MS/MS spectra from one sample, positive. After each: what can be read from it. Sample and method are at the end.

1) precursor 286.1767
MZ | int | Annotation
110.0708 | 1.00 | C5H8N3+
212.1178 | 0.48 | 
120.0804 | 0.39 | C8H10N+
257.1410 | 0.12 | 
187.0857 | 0.09 | C11H11N2O+ loss of C2H13NO3
267.1247 | 0.09 | 
116.0684 | 0.09 | 
229.1533 | 0.09 | C11H21N2O3+ loss of C2H3NO
95.0603 | 0.08 | C5H7N2+
133.0624 | 0.07 | 
93.0448 | 0.06 | C5H5N2+
213.1224 | 0.06 | 
166.0651 | 0.06 | 
199.0835 | 0.06 | 
Interpretation: Ion C13H24N3O4+, likely [M+H]+ of C13H23N3O4; structure open. This scan alone may not settle the call. It comes off at 61 s.
Possible structures for C13H23N3O4 [M+H]+ (probability): 0.15 Gly-Pro-Ile, CCC(C)C(NC(=O)C1CCCN1C(=O)CN)C(=O)O; 0.11 Gly-Pro-Leu, CC(C)CC(NC(=O)C1CCCN1C(=O)CN)C(=O)O; 0.74 other

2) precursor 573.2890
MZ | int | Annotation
227.1035 | 1.00 | 
199.1087 | 0.63 | C9H15N2O3+
187.1111 | 0.42 | C13H15O+
428.2142 | 0.37 | 
217.1324 | 0.35 | C13H17N2O+
340.1806 | 0.31 | C11H26N5O7+
234.1100 | 0.29 | 
330.1623 | 0.28 | C9H24N5O8+
573.2855 | 0.26 | C24H41N6O10+ (precursor)
215.1411 | 0.18 | 
245.1301 | 0.17 | C14H17N2O2+
268.0939 | 0.17 | 
217.0846 | 0.16 | 
329.1841 | 0.15 | 
Interpretation: Ion C24H41N6O10+, likely [M+H]+ of C24H40N6O10; structure open. It comes off at 104 s.

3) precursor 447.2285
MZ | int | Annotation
183.1504 | 1.00 | C10H19N2O+
211.1442 | 0.62 | C11H19N2O2+
229.1039 | 0.25 | C15H17S+
350.1356 | 0.25 | C13H24N3O6S+ loss of C6H11N
316.1867 | 0.22 | 
104.0528 | 0.21 | C4H10NS+
219.1306 | 0.20 | 
201.1056 | 0.18 | C9H17N2OS+
317.1961 | 0.15 | 
84.0451 | 0.15 | C4H6NO+
247.1124 | 0.14 | C10H19N2O3S+
181.1003 | 0.13 | 
343.1886 | 0.12 | 
120.0824 | 0.11 | 
Interpretation: Ion C19H35N4O6S+, likely [M+H]+ of C19H34N4O6S; structure open. It comes off at 146 s.

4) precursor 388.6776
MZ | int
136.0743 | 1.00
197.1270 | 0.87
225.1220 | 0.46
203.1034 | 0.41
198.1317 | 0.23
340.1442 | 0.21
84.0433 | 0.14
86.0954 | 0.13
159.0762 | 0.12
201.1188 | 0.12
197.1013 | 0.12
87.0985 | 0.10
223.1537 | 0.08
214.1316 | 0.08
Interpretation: Small ions: 86.0954 C5H12N+. No formula scored well. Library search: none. It comes off at 228 s.

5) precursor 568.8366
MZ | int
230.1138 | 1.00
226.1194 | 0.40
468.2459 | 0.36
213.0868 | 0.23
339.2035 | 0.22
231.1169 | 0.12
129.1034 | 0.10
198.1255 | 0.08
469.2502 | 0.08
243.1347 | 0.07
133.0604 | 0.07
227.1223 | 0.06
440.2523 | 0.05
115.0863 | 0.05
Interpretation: Small ions: 129.1034 C6H13N2O+, 115.0863 C5H11N2O+. No formula scored well. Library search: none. It comes off at 243 s.

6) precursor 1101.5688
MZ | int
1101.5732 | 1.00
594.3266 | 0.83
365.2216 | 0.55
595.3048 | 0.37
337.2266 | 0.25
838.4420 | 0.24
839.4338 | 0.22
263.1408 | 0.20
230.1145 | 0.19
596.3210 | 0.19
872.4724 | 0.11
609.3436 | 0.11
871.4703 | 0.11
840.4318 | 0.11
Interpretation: Best ion formula, uncertain: C55H78N11O13+. What was isolated is the M+1 isotope of that ion. It comes off at 292 s.

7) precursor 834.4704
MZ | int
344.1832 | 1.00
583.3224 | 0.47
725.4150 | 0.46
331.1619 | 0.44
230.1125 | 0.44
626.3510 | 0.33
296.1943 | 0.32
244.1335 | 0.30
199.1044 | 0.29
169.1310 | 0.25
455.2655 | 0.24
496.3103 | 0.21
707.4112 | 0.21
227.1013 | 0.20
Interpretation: No formula scored well. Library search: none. It comes off at 324 s.

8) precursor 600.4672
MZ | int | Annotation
133.0867 | 1.00 | C6H13O3+
177.1116 | 0.68 | C8H17O4+
415.2547 | 0.62 | C18H39O10+
89.0615 | 0.25 | 
416.2570 | 0.23 | 
221.1386 | 0.14 | C10H21O5+
600.4611 | 0.13 | C30H66NO10+ (precursor)
283.1638 | 0.10 | 
371.2311 | 0.09 | 
101.0616 | 0.09 | 
175.0941 | 0.08 | 
134.0883 | 0.08 | 
133.0326 | 0.07 | 
239.1557 | 0.06 | 
Interpretation: Best ion formula, uncertain: C30H66NO10+. The call may need more than this one scan. It comes off at 385 s.
Possible structures for C30H62O10 [M+NH4]+ (probability): 0.48 Polidocanol, CCCCCCCCCCCCOCCOCCOCCOCCOCCOCCOCCOCCOCCO; 0.52 other

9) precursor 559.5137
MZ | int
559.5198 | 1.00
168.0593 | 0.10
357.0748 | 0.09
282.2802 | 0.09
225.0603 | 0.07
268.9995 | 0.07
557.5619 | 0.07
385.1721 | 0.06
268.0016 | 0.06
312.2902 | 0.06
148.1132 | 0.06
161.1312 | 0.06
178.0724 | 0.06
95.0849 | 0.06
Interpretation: Best ion formula, uncertain: C34H68N2NaO2+. This ion alone may not settle the call. It comes off at 405 s.

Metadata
Source: Staphylococcus aureus
MS platform: impact
Strain: TCH1516
Method: positive polarity, MS2
Time: 2.0 h
Medium: RPMI + 10% LB
Data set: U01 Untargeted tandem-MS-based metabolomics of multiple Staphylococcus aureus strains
